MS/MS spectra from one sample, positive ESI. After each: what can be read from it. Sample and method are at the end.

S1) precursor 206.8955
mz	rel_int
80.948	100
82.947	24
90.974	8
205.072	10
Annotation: Likely inorganic or metal-containing ion. Estimated probability 0.80. tR 17 s.

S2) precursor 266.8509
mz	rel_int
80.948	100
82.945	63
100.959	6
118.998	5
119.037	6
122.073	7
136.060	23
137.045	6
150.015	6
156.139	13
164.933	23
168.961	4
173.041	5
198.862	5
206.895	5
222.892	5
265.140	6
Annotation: Likely inorganic or metal-containing ion. Estimated probability 0.80. tR 18 s.

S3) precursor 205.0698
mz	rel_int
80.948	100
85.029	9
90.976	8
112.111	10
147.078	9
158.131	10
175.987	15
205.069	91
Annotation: Best ion formula, uncertain: C6H14NaO6+. A better scan would help confirm this. Some main peaks are unassigned, so the spectrum may be mixed. tR 18 s.

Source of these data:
Organism or sample type: Mus musculus
Mass spectrometer: maXis
Study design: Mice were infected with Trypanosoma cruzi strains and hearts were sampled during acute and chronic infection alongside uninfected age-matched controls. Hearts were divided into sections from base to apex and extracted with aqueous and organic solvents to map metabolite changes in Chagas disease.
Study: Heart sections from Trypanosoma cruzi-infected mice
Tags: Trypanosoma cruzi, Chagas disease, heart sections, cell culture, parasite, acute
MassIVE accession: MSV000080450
